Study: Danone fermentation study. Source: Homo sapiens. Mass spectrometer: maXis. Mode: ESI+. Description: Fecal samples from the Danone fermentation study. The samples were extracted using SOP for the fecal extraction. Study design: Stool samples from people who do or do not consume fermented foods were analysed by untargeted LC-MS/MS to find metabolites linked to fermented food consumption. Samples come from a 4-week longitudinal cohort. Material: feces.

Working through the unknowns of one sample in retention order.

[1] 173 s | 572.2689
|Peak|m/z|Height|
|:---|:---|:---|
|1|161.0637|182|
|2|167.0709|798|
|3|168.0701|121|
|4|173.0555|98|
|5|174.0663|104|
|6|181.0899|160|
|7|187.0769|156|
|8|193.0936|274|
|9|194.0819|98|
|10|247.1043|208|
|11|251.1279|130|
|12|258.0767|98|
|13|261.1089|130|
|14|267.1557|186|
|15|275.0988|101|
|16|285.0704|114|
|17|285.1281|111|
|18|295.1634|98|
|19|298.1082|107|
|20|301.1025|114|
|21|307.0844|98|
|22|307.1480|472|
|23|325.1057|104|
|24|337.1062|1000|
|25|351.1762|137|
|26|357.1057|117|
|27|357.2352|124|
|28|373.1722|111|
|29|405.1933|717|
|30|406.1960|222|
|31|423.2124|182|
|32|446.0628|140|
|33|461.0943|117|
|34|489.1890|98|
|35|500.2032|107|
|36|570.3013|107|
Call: Ion formula probably C27H42NO12+. A better scan would help confirm this. (p = 0.73).
Fragment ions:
  m/z 167.0709 C9H11O3+
  m/z 194.0819 C10H12NO3+
  m/z 251.1279 C14H19O4+
  m/z 258.0767 C14H12NO4+
  m/z 275.0988 C8H19O10+
  m/z 285.1281 C21H17O+
  m/z 298.1082 C17H16NO4+
  m/z 301.1025 C24H13+
  m/z 307.1480 C24H19+
  m/z 357.1057 C15H19NO9+•
  m/z 405.1933 C25H27NO4+•
  m/z 500.2032 C27H32O9+•

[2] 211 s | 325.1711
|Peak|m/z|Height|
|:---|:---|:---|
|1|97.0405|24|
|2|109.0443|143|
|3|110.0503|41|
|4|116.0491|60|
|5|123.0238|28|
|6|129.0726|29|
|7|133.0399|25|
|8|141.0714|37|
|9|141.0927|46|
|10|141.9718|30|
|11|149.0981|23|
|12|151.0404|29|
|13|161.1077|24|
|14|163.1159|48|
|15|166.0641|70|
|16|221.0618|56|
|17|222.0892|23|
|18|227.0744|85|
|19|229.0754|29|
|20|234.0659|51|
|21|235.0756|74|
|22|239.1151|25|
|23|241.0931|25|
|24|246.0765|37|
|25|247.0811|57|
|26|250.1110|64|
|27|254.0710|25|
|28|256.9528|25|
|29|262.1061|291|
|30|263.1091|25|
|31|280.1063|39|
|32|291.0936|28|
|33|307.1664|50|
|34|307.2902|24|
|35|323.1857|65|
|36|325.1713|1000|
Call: Ion formula C20H22FN2O+; adduct and structure open.

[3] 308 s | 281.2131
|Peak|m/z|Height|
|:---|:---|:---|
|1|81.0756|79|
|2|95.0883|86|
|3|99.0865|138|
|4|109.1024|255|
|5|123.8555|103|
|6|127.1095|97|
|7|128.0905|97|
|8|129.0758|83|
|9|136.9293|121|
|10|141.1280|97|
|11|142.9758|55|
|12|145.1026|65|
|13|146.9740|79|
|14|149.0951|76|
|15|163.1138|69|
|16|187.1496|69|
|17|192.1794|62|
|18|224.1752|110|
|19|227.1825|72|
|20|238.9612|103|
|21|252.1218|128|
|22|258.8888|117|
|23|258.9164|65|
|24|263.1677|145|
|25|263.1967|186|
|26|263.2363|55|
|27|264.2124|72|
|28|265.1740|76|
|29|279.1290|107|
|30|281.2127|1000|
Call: Mass differences fit 3 H2O to 227.1825. Fragments with one fitting formula: 141.1280 C9H17O+.

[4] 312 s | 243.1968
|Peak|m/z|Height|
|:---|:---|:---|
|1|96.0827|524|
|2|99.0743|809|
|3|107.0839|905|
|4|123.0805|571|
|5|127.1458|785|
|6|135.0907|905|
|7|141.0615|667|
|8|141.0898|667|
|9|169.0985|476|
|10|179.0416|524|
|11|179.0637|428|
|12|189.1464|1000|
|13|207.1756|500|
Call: Ion formula probably C14H27O3+. A better scan would help confirm this.

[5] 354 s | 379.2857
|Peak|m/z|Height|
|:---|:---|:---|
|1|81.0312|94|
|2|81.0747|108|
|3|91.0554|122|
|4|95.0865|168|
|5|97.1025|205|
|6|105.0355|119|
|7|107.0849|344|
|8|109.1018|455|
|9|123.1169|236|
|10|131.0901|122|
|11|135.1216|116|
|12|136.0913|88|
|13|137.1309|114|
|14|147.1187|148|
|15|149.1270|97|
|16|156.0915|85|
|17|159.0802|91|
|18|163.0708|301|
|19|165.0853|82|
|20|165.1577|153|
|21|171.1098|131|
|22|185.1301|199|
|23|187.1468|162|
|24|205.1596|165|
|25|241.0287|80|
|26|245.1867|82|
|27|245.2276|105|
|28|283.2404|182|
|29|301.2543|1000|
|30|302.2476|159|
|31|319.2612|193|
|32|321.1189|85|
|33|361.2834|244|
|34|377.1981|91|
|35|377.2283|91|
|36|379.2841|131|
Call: Ion formula C23H39O4+; adduct and structure open. A better scan would help confirm this.

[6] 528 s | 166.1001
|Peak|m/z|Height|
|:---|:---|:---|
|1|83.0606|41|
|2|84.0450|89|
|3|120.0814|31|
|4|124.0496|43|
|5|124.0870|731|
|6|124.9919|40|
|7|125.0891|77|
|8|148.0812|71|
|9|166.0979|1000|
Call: Fragments with one fitting formula: 84.0450 C4H6NO+.

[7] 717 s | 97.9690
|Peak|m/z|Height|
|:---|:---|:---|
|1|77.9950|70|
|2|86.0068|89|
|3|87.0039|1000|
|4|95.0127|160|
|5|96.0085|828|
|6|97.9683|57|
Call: No annotation.
